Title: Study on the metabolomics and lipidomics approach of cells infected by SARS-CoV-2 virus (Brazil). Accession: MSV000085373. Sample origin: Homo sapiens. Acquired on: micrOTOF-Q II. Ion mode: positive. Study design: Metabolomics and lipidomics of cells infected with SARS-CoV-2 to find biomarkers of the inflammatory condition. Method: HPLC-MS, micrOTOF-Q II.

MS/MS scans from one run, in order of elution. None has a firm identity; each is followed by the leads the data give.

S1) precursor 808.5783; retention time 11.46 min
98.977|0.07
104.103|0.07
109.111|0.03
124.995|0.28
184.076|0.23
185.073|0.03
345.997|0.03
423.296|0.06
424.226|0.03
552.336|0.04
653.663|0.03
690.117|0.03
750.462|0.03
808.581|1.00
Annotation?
The ion is C46H83NO8P+.

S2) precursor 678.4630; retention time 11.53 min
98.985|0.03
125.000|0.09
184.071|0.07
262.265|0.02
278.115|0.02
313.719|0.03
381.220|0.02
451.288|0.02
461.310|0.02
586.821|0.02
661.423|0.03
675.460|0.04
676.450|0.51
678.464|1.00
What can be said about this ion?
Tentative formulas, best first: C35H69NO9P+ 0.19.

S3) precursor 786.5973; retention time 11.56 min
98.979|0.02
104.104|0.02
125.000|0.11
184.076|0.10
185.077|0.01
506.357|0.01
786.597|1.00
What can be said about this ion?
The ion is C44H85NO8P+.

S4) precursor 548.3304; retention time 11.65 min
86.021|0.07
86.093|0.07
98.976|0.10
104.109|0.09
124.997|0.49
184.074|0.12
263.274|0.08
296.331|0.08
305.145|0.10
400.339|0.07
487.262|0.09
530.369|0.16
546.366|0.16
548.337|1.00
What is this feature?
Best ion formula, uncertain: C27H51NO8P+.

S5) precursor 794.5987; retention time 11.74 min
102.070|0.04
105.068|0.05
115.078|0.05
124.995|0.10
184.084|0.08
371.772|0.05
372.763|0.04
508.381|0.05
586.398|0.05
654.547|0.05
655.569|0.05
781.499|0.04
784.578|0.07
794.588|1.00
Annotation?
Best ion formula, uncertain: C46H85NO7P+. This scan alone may not settle the call.

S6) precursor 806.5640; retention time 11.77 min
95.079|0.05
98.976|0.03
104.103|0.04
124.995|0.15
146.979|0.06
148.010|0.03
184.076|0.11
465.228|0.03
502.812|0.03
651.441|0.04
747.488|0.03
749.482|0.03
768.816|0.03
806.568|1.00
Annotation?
The ion is C46H81NO8P+.

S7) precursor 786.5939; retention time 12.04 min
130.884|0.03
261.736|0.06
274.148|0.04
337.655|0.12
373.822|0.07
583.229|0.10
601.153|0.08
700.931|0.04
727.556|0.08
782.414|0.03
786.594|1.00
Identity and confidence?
Best ion formula, uncertain: C44H85NO8P+. This scan alone may not settle the call.

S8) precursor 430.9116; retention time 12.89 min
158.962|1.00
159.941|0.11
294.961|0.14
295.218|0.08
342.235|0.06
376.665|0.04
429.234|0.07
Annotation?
Likely inorganic or metal-containing ion. This scan alone may not settle the call. Estimated probability 0.75.

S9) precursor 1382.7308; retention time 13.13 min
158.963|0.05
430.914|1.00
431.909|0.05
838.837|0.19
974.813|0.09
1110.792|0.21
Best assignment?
Reads as salt cluster ion (C17H8O25F24P2Na11+). Estimated probability 0.51.

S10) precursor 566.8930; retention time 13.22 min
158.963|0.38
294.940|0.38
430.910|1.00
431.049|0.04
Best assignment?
Likely inorganic or metal-containing ion. Estimated probability 0.80.

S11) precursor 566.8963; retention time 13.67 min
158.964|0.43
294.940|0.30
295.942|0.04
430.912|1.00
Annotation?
Likely inorganic or metal-containing ion. Estimated probability 0.80.

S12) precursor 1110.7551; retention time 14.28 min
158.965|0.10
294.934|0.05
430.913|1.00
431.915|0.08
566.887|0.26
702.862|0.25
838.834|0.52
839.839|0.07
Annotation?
Reads as salt cluster ion (C13H15N2O33Na15K+). Estimated probability 0.58.

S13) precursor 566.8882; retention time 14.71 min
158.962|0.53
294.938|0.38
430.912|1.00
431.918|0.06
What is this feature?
Likely inorganic or metal-containing ion. Estimated probability 0.80.

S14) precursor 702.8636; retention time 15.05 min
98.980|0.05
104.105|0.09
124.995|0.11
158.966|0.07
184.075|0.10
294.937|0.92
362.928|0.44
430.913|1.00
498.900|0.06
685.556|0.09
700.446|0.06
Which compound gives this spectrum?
Reads as salt cluster ion (C10H10O20Na11+). Estimated probability 0.64.

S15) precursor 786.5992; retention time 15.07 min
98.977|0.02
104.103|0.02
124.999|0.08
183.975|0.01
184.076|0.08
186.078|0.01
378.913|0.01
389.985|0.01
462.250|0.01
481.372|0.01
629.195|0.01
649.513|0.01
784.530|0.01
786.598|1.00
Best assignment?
Best ion formula, uncertain: C44H85NO8P+.

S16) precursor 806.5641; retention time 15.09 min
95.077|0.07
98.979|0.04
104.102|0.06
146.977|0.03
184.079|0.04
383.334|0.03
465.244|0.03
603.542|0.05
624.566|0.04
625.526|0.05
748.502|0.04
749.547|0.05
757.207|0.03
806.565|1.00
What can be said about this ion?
Best ion formula, uncertain: C46H81NO8P+. This scan alone may not settle the call.

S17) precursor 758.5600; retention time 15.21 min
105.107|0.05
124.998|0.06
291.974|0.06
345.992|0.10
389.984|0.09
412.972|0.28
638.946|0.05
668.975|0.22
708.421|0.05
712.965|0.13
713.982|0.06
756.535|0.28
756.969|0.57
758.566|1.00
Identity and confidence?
Best ion formula, uncertain: C42H81NO8P+. This scan alone may not settle the call.

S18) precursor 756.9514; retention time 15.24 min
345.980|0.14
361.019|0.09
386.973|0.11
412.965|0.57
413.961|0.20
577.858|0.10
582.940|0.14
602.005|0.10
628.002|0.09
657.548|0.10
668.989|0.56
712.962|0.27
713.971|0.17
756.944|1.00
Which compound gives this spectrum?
Mass differences fit CO2 to 712.962.

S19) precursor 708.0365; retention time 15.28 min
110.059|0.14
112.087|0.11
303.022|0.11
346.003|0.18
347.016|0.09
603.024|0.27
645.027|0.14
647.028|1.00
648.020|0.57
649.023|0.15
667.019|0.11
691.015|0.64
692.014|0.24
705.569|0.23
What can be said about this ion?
Mass differences fit NH3 to 691.015, C2H4O2 to 648.020.
